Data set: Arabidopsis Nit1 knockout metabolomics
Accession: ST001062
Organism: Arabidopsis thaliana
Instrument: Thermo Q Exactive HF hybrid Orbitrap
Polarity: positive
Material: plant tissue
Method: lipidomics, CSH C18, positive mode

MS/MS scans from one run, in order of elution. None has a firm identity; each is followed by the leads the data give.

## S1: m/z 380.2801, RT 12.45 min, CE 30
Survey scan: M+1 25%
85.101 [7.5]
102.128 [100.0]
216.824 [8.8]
Ion formula probably C22H38NO4+. Confidence 0.82.
Fragment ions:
m/z 102.128 C6H16N+
m/z 85.101 C6H13+

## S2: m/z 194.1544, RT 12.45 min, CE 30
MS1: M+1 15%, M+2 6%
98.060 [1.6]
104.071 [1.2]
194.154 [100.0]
Ion formula probably C12H20NO+. Confidence 0.78.
Fragment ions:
m/z 194.154 C12H20NO+ precursor
m/z 98.060 C5H8NO+ loss of C7H12

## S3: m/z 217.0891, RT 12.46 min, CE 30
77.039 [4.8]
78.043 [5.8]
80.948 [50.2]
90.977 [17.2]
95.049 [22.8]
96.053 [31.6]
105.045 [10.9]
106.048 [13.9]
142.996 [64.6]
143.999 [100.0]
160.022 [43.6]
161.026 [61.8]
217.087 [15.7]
Neutral losses: C4H8 to 161.026. By mass alone: 95.049 C6H7O+. Formula: undetermined. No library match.

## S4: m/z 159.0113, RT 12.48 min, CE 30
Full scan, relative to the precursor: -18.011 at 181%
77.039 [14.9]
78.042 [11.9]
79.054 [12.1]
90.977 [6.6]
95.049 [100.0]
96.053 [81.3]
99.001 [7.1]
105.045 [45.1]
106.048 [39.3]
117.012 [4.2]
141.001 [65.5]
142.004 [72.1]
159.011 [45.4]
C6H6O3S, seen as [M+H]+; assigned to Benzenesulfonic acid, O=S(=O)(O)c1ccccc1. Much of the strong signal is not assigned to this ion.

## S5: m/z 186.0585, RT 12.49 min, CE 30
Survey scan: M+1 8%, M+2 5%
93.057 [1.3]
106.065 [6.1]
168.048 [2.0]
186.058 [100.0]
Ion formula probably C8H12NO2S+. This spectrum alone may not be enough to confirm it. Confidence 0.82.
Fragment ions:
m/z 186.058 C8H12NO2S+ precursor
m/z 168.048 C8H10NOS+ loss of H2O
m/z 106.065 C7H8N+ loss of CH4O2S
m/z 93.057 C6H7N+•

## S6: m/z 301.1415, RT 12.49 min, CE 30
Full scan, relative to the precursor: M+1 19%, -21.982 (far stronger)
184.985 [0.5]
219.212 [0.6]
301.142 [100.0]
Ion formula probably C16H22NaO4+. A better scan would help confirm this.

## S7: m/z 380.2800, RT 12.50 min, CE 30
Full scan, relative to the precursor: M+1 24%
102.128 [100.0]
Ion formula probably C22H38NO4+. Confidence 0.82.
Fragment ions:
m/z 102.128 C6H16N+

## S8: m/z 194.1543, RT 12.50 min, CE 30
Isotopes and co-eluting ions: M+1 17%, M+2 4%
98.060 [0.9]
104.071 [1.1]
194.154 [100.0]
Ion formula probably C12H20NO+.

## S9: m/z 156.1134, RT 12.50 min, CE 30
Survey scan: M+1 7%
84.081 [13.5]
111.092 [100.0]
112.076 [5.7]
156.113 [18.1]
C7H14N3O+; most likely C7H13N3O as [M+H]+. No structure assigned. Likely class: Carboxylic acids and derivatives. Confidence 0.71.
Fragment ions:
m/z 156.113 C7H14N3O+ precursor
m/z 112.076 C6H10NO+ loss of CH4N2
m/z 111.092 C6H11N2+ loss of CH3NO
m/z 84.081 C5H10N+ loss of C2H4N2O

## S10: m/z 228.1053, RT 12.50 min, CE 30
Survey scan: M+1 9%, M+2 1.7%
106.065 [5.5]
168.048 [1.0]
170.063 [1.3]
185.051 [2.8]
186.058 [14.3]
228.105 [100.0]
Neutral losses: C3H6 to 186.058. Candidate ion formulas, none certain: C11H18NO2S+ (score 0.73, explains 100%). If right, neutral C11H17NO2S, [M+H]+. If C11H18NO2S+: fragment formulas: 186.058 C8H12NO2S+, 170.063 C8H12NOS+, 168.048 C8H10NOS+, 106.065 C7H8N+. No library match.

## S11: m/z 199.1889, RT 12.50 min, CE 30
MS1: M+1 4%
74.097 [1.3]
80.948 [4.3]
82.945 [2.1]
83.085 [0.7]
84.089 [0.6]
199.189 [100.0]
By mass alone: 74.097 C4H12N+. Formula: undetermined. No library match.

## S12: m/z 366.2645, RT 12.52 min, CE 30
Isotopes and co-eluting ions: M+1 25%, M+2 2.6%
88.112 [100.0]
Composition C21H36NO4+; not identified further. A better scan would help confirm this. Confidence 0.94.
Fragment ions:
m/z 88.112 C5H14N+

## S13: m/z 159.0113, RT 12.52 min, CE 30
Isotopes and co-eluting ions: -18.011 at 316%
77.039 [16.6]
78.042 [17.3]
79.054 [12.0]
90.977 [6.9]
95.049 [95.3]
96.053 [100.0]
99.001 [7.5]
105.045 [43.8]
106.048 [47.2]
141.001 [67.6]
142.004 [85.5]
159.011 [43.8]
Composition C6H7O3S+; not identified further. Much of the strong signal is not assigned to this ion.

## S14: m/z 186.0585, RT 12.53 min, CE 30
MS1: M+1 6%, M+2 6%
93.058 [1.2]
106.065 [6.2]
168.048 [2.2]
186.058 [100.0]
Ion formula probably C8H12NO2S+. This spectrum alone may not be enough to confirm it. Confidence 0.82.
Fragment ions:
m/z 186.058 C8H12NO2S+ precursor
m/z 168.048 C8H10NOS+ loss of H2O
m/z 106.065 C7H8N+ loss of CH4O2S
m/z 93.058 C6H7N+•

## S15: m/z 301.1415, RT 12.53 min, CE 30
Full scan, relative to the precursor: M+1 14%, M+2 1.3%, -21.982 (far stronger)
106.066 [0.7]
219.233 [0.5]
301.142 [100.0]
Ion formula probably C16H22NaO4+. A better scan would help confirm this.

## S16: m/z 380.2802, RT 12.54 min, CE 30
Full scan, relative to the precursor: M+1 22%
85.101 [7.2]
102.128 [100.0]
Ion formula probably C22H38NO4+. Confidence 0.82.
Fragment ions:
m/z 102.128 C6H16N+
m/z 85.101 C6H13+

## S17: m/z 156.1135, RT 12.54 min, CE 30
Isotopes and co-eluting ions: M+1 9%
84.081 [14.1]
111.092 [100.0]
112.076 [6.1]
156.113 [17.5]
C7H14N3O+; most likely C7H13N3O as [M+H]+. No structure assigned. Likely class: Carboxylic acids and derivatives. Confidence 0.71.
Fragment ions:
m/z 156.113 C7H14N3O+ precursor
m/z 112.076 C6H10NO+ loss of CH4N2
m/z 111.092 C6H11N2+ loss of CH3NO
m/z 84.081 C5H10N+ loss of C2H4N2O

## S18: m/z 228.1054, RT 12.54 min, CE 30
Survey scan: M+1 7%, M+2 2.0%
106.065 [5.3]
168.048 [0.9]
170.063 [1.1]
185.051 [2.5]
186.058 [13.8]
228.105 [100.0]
Neutral losses: C3H6 to 186.058. Candidate ion formulas, none certain: C11H18NO2S+ (score 0.89, explains 100%). If right, neutral C11H17NO2S, [M+H]+. If C11H18NO2S+: assigned ions: 186.058 C8H12NO2S+, 170.063 C8H12NOS+, 168.048 C8H10NOS+, 106.065 C7H8N+. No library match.

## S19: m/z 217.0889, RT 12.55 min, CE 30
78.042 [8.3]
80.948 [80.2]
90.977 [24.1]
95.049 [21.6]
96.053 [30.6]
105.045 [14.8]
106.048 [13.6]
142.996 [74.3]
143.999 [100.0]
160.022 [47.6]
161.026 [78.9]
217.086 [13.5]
Neutral losses: C4H8 to 161.026. By mass alone: 95.049 C6H7O+. Formula: undetermined. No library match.

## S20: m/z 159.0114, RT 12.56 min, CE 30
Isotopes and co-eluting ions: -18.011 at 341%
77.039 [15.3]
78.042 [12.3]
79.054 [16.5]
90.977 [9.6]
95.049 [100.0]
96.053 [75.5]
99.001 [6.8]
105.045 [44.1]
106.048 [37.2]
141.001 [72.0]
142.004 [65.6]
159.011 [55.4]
C6H6O3S, seen as [M+H]+; assigned to Benzenesulfonic acid, O=S(=O)(O)c1ccccc1.

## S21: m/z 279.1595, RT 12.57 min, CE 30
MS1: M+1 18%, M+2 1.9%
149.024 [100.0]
Tentatively Dibutyl phthalate, CCCCOC(=O)c1ccccc1C(=O)OCCCC or a related isomer (C16H22O4, [M+H]+). Likely class: Benzene and substituted derivatives. Confidence 0.64.
Ranked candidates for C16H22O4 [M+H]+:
Dibutyl phthalate, CCCCOC(=O)c1ccccc1C(=O)OCCCC, p=48%
Diisobutyl phthalate, CC(C)COC(=O)c1ccccc1C(=O)OCC(C)C, p=8%
Octyl hydrogen phthalate, CCCCCCCCOC(=O)c1ccccc1C(=O)O, p=5%
MEHP, CCCCC(CC)COC(=O)c1ccccc1C(=O)O, p=4%
not listed, p=35%
Fragment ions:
m/z 149.024 C8H5O3+ loss of C8H18O

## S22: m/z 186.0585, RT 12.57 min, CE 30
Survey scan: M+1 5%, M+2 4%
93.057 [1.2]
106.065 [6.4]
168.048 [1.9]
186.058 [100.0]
Ion formula probably C8H12NO2S+. This spectrum alone may not be enough to confirm it. Confidence 0.82.
Fragment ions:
m/z 186.058 C8H12NO2S+ precursor
m/z 168.048 C8H10NOS+ loss of H2O
m/z 106.065 C7H8N+ loss of CH4O2S
m/z 93.057 C6H7N+•

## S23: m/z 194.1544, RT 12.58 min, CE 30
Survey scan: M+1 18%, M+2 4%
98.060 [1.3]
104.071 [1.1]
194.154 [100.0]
Ion formula probably C12H20NO+. Confidence 0.78.
Fragment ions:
m/z 194.154 C12H20NO+ precursor
m/z 98.060 C5H8NO+ loss of C7H12

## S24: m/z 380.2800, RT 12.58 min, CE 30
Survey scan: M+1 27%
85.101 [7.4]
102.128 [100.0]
Ion formula probably C22H38NO4+. Confidence 0.82.
Fragment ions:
m/z 102.128 C6H16N+
m/z 85.101 C6H13+

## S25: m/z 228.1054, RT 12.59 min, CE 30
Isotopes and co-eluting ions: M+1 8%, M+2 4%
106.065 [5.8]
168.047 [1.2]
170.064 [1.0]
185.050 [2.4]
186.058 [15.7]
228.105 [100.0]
Neutral losses: C3H6 to 186.058. Candidate ion formulas, none certain: C11H18NO2S+ (score 0.87, explains 89%). If right, neutral C11H17NO2S, [M+H]+. If C11H18NO2S+: main product ions: 186.058 C8H12NO2S+, 170.064 C8H12NOS+, 168.047 C8H10NOS+, 106.065 C7H8N+. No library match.

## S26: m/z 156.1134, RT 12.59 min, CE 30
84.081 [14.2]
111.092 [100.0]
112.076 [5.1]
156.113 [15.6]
C7H14N3O+; most likely C7H13N3O as [M+H]+. No structure assigned. Likely class: Carboxylic acids and derivatives. Confidence 0.71.
Fragment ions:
m/z 156.113 C7H14N3O+ precursor
m/z 112.076 C6H10NO+ loss of CH4N2
m/z 111.092 C6H11N2+ loss of CH3NO
m/z 84.081 C5H10N+ loss of C2H4N2O

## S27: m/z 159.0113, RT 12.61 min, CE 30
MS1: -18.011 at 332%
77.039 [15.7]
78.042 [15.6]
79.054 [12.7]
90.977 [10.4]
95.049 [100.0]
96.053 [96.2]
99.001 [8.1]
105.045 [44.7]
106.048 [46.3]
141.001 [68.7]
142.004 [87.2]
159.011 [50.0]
C6H6O3S, seen as [M+H]+; assigned to Benzenesulfonic acid, O=S(=O)(O)c1ccccc1. Much of the strong signal is not assigned to this ion.

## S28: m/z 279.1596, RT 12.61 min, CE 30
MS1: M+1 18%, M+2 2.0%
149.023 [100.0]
Tentatively Dibutyl phthalate, CCCCOC(=O)c1ccccc1C(=O)OCCCC or a related isomer (C16H22O4, [M+H]+). Likely class: Benzene and substituted derivatives. Confidence 0.62.
Ranked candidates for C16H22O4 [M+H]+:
Dibutyl phthalate, CCCCOC(=O)c1ccccc1C(=O)OCCCC, p=48%
Diisobutyl phthalate, CC(C)COC(=O)c1ccccc1C(=O)OCC(C)C, p=7%
Octyl hydrogen phthalate, CCCCCCCCOC(=O)c1ccccc1C(=O)O, p=5%
not listed, p=40%
Fragment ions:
m/z 149.023 C8H5O3+ loss of C8H18O

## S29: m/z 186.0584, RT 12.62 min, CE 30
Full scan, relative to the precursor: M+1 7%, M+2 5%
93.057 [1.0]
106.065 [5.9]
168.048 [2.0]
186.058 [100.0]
Ion formula probably C8H12NO2S+. This spectrum alone may not be enough to confirm it. Confidence 0.73.
Fragment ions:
m/z 186.058 C8H12NO2S+ precursor
m/z 168.048 C8H10NOS+ loss of H2O
m/z 106.065 C7H8N+ loss of CH4O2S
m/z 93.057 C6H7N+•
